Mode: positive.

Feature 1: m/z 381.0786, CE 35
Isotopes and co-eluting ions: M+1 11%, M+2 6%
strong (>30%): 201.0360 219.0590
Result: Likely inorganic or metal-containing ion. This scan alone may not settle the call. Elutes at 779 s.

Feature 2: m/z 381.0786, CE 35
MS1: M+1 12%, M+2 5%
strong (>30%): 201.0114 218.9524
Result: Likely inorganic or metal-containing ion. This scan alone may not settle the call. Elutes at 781 s.

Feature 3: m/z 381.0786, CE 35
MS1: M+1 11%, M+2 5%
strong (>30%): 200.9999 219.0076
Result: Likely inorganic or metal-containing ion. This scan alone may not settle the call. Elutes at 782 s.

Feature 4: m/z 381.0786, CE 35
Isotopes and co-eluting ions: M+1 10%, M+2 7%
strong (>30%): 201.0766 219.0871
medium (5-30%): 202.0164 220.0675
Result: Likely inorganic or metal-containing ion. This scan alone may not settle the call. Elutes at 785 s.

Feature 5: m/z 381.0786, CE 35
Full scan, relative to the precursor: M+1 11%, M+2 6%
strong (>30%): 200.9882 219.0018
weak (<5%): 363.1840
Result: Tentative formulas, best first: C13H21N2O7S2+ (score 0.11, explains 82%). Elutes at 805 s.

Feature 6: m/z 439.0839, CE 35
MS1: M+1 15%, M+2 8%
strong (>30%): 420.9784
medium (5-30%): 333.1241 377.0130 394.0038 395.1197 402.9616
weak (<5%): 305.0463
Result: Likely inorganic or metal-containing ion. Elutes at 898 s.

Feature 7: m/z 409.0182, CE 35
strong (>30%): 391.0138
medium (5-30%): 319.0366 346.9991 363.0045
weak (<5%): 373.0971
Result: Likely inorganic or metal-containing ion. This scan alone may not settle the call. Elutes at 902 s.

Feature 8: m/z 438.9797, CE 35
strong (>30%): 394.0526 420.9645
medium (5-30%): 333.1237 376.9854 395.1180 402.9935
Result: Likely inorganic or metal-containing ion. This scan alone may not settle the call. The spectrum may be mixed. Elutes at 907 s.

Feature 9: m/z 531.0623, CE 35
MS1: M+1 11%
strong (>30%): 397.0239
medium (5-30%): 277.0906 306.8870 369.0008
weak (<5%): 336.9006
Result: Tentative formulas, best first: C15H26NaO15P2+ (score 0.09, explains 100%). Elutes at 986 s.

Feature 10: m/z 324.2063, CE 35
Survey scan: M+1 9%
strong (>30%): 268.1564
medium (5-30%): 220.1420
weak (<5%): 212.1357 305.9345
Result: Ion formula probably C20H26N3O+. This scan alone may not settle the call. Elutes at 996 s.
Assigned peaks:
  268.1564: C17H20N2O+•

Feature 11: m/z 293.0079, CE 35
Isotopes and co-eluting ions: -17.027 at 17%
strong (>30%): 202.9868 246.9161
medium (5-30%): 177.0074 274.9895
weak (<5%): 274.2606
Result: Likely inorganic or metal-containing ion. This scan alone may not settle the call. Elutes at 998 s.

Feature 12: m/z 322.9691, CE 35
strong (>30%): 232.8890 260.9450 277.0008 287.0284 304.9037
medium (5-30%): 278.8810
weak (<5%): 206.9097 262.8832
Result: Likely inorganic or metal-containing ion. Elutes at 1000 s.

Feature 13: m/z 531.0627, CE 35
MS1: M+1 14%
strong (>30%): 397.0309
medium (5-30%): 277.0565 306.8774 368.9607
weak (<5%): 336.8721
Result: Likely inorganic or metal-containing ion. This scan alone may not settle the call. Elutes at 1008 s.

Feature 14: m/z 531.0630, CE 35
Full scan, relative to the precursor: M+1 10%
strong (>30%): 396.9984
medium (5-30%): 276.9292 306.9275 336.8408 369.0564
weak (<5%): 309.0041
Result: Unknown. Elutes at 1032 s.

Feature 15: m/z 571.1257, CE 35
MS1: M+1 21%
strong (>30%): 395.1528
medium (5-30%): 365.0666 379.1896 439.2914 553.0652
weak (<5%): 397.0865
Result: Tentative formulas, best first: C26H30NaO9P2+ (score 0.16, explains 60%). Elutes at 1083 s.

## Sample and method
Listed for the study as a whole: Petroselinum crispum, blank sample
Instrument: LTQ-FT (Thermo Fisher Scientific)
Sample metadata: organism: Petroselinum crispum; tissue: shoot; cultivar: Paramount
Dataset: LC-MS analysis of parsley
